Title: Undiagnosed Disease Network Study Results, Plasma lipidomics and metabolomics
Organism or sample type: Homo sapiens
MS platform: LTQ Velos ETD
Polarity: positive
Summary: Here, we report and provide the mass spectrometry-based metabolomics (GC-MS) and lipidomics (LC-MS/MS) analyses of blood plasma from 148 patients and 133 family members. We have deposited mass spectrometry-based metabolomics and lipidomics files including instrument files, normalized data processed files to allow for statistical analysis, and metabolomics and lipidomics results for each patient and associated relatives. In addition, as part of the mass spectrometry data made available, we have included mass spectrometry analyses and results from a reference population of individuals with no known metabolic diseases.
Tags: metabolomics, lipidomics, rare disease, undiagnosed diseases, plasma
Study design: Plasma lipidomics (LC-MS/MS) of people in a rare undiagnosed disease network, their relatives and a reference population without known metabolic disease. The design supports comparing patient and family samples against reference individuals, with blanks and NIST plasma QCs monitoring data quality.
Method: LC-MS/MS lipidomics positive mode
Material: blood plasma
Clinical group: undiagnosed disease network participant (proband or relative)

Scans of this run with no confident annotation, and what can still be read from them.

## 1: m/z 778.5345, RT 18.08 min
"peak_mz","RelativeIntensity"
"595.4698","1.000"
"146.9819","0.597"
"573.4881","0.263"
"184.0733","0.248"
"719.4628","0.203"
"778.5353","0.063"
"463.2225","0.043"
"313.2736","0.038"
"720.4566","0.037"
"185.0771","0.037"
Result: Tentative composition C42H78NNaO8P+. Likely class: Glycerophospholipids.
Peak assignments: 146.9819 C2H5NaO4P+ | 463.2225 C23H37NaO6P+ | 573.4881 C37H65O4+ | 719.4628 C39H69NaO8P+ | 778.5353 C42H78NNaO8P+ precursor

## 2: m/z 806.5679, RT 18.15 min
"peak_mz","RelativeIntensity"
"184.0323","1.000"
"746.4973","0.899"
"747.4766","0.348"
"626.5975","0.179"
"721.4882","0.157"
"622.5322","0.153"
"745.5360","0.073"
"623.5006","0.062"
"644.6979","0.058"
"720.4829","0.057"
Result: Tentative composition C46H81NO8P+. This scan alone may not settle the call.

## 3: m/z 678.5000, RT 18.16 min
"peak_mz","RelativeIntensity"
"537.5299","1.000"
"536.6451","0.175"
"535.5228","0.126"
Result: Likely inorganic or metal-containing ion.

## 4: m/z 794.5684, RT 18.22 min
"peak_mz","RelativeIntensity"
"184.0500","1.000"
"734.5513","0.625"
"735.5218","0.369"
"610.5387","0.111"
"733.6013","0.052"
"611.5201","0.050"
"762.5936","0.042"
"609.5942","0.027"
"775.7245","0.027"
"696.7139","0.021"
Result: C45H81NO8P+; most likely C45H80NO8P as [M+H]+. No structure assigned. Likely class: Glycerophospholipids. This scan alone may not settle the call.
Peak assignments: 610.5387 C37H72NO5+ | 611.5201 C44H67O+ | 735.5218 C42H74NO7P+•

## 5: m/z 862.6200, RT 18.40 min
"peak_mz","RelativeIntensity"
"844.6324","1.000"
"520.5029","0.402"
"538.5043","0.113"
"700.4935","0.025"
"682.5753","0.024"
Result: Composition C46H88NO13+; not identified further. This scan alone may not settle the call. Some main peaks are unassigned, so the spectrum may be mixed.

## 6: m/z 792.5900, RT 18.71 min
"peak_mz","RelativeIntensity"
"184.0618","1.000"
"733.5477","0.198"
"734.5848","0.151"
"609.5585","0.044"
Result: Tentative composition C46H83NO7P+.

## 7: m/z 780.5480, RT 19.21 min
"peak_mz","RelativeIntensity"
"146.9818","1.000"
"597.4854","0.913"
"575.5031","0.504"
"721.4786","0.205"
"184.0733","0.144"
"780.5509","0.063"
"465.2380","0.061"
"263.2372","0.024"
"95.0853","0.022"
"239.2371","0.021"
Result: C42H80NNaO8P+; most likely C42H80NO8P as [M+Na]+. No structure assigned. Likely class: Glycerophospholipids.
Peak assignments: 146.9818 C2H5NaO4P+ | 465.2380 C23H39NaO6P+ | 575.5031 C37H67O4+ | 721.4786 C39H71NaO8P+ | 780.5509 C42H80NNaO8P+ precursor

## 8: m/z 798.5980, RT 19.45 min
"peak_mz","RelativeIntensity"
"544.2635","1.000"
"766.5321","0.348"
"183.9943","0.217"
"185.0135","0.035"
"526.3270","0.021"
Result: Tentative composition C45H85NO8P+. This scan alone may not settle the call. Some main peaks are unassigned, so the spectrum may be mixed.

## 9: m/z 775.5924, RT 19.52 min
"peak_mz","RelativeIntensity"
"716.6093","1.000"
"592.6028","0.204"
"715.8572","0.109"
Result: Tentative composition C42H84N2O8P+. This scan alone may not settle the call.

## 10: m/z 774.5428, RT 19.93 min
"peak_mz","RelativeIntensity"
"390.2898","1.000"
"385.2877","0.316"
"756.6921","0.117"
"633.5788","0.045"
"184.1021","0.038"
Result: Tentative composition C45H77NO7P+. This scan alone may not settle the call.

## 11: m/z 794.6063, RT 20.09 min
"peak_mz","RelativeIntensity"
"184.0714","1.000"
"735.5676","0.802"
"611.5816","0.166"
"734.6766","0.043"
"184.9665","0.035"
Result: Tentative composition C46H85NO7P+. Another ion of the same compound would help confirm this.

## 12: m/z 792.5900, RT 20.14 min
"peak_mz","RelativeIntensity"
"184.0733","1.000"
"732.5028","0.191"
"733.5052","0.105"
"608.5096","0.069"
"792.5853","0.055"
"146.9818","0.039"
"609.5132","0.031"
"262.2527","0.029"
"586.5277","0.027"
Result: Probably PC O-38:6, C46H82NO7P, as [M+H]+.
Peak assignments: 184.0733 C5H15NO4P+ | 792.5853 C46H83NO7P+ precursor

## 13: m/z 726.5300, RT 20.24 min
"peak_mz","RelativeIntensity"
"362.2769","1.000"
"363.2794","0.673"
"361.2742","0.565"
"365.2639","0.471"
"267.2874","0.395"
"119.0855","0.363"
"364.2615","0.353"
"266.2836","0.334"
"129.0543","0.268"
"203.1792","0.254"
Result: Small ions: 129.0543 C6H9O3+, 119.0855 C9H11+.

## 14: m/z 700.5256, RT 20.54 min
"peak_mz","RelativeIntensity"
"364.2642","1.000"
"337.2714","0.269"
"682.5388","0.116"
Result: Composition C39H75NO7P+; not identified further. Likely class: Glycerophospholipids. This scan alone may not settle the call.
Peak assignments: 364.2642 C25H34NO+

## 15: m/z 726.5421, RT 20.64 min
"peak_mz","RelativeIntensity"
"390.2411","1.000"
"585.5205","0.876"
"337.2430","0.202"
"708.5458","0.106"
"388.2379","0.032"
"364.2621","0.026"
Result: Probably LPE 36:4, C41H76NO7P, as [M+H]+.

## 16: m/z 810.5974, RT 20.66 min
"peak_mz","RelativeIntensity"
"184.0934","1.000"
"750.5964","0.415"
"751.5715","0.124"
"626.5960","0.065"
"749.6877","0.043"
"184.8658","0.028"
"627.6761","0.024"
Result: Tentative composition C46H85NO8P+. This scan alone may not settle the call.

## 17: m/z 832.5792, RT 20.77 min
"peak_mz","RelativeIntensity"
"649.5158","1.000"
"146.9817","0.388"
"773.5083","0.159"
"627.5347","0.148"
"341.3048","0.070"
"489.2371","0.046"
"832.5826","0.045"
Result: A weak lead: PC 38:4, C46H84NO8P, [M+Na]+.
Peak assignments: 146.9817 C2H5NaO4P+ | 341.3048 C21H41O3+ | 489.2371 C25H39NaO6P+ | 627.5347 C41H71O4+ | 773.5083 C43H75NaO8P+ | 832.5826 C46H84NNaO8P+ precursor

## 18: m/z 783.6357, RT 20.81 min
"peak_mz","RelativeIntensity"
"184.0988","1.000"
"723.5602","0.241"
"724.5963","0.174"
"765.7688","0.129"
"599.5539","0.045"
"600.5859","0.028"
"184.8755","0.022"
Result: Probably SM 40:3;O2, C45H87N2O6P, as [M+H]+. This scan alone may not settle the call.
Peak assignments: 184.0988 C12H12N2+•

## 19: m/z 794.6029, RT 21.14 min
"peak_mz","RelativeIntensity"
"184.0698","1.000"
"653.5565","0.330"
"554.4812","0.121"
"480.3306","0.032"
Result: Tentative composition C46H85NO7P+.

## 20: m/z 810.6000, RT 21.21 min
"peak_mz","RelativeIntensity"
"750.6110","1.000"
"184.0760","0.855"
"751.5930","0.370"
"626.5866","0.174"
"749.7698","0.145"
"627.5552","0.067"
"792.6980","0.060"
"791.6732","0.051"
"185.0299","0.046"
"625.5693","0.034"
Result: Tentative composition C46H85NO8P+. This scan alone may not settle the call.

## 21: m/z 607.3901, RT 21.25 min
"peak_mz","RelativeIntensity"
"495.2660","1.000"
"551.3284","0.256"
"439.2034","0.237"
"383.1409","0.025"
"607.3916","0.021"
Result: C38H56O4P+; most likely C38H55O4P as [M+H]+. No structure assigned. Likely class: Organic phosphoric acids and derivatives.
Structure candidates for C38H55O4P [M+H]+, most likely first: CC(C)(C)c1ccc(OP(=O)(Oc2ccc(C(C)(C)C)cc2C(C)(C)C)Oc2ccc(C(C)(C)C)cc2C(C)(C)C)cc1 (in silico) (16%) | (2-tert-butylphenyl) bis(2,4-ditert-butylphenyl) phosphate, CC(C)(C)c1ccc(OP(=O)(Oc2ccccc2C(C)(C)C)Oc2ccc(C(C)(C)C)cc2C(C)(C)C)c(C(C)(C)C)c1 (4%) | none of these (80%)
Peak assignments: 439.2034 C26H32O4P+ | 495.2660 C30H40O4P+ | 551.3284 C34H48O4P+ | 607.3916 C38H56O4P+ precursor

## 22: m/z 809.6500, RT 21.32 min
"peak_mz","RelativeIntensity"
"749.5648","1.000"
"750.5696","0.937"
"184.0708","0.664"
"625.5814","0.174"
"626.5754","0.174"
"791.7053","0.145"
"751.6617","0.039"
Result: Tentative composition C47H90N2O6P+.

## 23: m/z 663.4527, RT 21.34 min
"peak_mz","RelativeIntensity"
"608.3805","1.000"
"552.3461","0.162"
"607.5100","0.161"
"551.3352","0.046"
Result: Composition C42H64O4P+; not identified further. This scan alone may not settle the call. Some main peaks are unassigned, so the spectrum may be mixed.

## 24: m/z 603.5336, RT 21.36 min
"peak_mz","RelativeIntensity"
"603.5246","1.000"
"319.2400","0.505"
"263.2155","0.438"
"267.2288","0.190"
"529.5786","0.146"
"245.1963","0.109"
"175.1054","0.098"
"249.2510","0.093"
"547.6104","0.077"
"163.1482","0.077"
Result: Small ions: 163.1482 C12H19+.

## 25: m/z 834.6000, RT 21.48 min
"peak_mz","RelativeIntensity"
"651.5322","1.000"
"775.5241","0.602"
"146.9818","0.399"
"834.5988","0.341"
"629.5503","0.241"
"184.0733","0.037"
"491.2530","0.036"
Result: Tentative composition C46H86NNaO8P+. Likely class: Glycerophospholipids.
Peak assignments: 146.9818 C2H5NaO4P+ | 629.5503 C41H73O4+ | 775.5241 C43H77NaO8P+ | 834.5988 C46H86NNaO8P+ precursor

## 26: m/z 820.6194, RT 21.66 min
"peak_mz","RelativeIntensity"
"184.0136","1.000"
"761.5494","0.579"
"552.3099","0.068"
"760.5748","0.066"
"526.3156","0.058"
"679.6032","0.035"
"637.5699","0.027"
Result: Tentative composition C48H87NO7P+. This scan alone may not settle the call.
Peak assignments: 552.3099 C29H47NO7P+ | 761.5494 C45H78O7P+

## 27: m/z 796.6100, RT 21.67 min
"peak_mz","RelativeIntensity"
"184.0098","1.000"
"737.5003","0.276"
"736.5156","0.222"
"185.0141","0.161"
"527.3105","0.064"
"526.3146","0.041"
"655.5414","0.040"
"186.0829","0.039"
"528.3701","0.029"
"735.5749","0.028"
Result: Tentative composition C46H85NO7P+. What was isolated is the M+2 isotope of that ion.

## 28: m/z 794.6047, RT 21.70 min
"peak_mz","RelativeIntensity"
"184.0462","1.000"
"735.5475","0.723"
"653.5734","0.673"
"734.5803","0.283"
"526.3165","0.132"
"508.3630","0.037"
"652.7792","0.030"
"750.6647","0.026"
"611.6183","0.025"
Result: Tentative composition C46H85NO7P+. This scan alone may not settle the call.

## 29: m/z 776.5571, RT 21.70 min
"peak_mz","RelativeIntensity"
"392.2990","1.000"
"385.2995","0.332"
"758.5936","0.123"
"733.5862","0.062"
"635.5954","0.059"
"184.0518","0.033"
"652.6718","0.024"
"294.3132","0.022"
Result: Tentative composition C45H79NO7P+.

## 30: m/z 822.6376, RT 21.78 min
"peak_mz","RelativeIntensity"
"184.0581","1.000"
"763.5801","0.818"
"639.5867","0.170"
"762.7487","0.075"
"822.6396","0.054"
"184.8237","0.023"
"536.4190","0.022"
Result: Tentative composition C48H89NO7P+. This scan alone may not settle the call.

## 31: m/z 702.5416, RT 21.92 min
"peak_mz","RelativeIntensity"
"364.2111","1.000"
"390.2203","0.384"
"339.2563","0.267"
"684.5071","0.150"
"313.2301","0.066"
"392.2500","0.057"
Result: Composition C39H77NO7P+; not identified further. This scan alone may not settle the call.

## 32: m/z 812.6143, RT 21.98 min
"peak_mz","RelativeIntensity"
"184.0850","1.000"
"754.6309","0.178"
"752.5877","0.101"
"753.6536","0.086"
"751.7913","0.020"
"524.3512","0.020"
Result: Tentative composition C46H87NO8P+. This scan alone may not settle the call.

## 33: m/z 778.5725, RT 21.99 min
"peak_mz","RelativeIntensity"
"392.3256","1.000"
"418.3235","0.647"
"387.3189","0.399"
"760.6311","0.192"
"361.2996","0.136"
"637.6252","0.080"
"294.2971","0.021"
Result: Tentative composition C45H81NO7P+. This scan alone may not settle the call.

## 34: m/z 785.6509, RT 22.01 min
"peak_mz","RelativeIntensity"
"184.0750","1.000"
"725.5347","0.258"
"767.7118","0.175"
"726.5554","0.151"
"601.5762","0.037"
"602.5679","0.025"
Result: C45H90N2O6P+; most likely C45H89N2O6P as [M+H]+. No structure assigned. Likely class: Sphingolipids.
Peak assignments: 184.0750 C12H10NO+
